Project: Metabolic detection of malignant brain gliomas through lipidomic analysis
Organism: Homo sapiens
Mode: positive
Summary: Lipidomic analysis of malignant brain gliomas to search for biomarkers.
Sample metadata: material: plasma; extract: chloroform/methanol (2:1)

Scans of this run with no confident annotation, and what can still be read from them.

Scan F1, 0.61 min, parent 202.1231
w 0-10%: 175.095; 173.084; 157.076; 145.088; 142.050; 116.071; 114.066; 114.055; 102.092 [C5H12NO+]; 100.076 [C5H10NO+]; 98.097 [C6H12N+]; 88.087; 84.081; 84.045 [C4H6NO+]; 82.945; 71.061; 70.066 [C4H8N+]; 62.061; 58.066
s 30-100%: 202.123 [C13H16NO+ (precursor)]; 174.091 [C11H12NO+ loss of C2H4]
Result: C13H16NO+; most likely C13H15NO as [M+H]+. No structure assigned. Class: Quinolines and derivatives. Confidence 0.82.
Candidates for C13H15NO [M+H]+, with the chance of each: 0.30 6-ethoxy-2,4-dimethylquinoline, CCOc1ccc2nc(C)cc(C)c2c1; 0.70 not listed

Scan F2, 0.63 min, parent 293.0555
w 0-10%: 293.055 [C7H19O8P2+ (precursor)]; 243.018 [C6H13O6P2+ loss of CH6O2]; 218.081; 215.082; 201.066; 185.071; 167.047 [C5H12O4P+]; 165.031 [C5H10O4P+]; 157.076; 149.036 [C5H10O3P+]; 147.021; 137.081; 130.065; 117.010; 78.995
m 10-30%: 261.087; 160.076; 119.071 [C5H11O3+]; 101.060 [C5H9O2+]; 83.050 [C5H7O+]; 71.050 [C4H7O+]
s 30-100%: 215.068; 197.057 [C6H14O5P+ loss of CH5O3P]; 97.005 [CH6O3P+]
Result: C7H19O8P2+; most likely C7H18O8P2 as [M+H]+. No structure assigned. This scan alone may not settle the call. Confidence 0.86.
Candidates for C7H18O8P2 [M+H]+, with the chance of each: 0.37 CP(=O)(O)OCC(CO)(CO)COP(C)(=O)O; 0.63 not listed

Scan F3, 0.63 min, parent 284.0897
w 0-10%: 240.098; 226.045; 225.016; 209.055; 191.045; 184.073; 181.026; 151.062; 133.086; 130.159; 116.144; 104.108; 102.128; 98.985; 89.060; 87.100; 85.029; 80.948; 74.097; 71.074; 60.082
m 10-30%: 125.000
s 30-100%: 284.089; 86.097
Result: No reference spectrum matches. Ranked ion formulas (unconfirmed): C9H19NO7P+ (score 0.27, explains 77%). Small ions: 104.108 C5H14NO+, 102.128 C6H16N+, 89.060 C4H9O2+, 86.097 C5H12N+, 85.029 C4H5O2+, 60.082 C3H10N+.
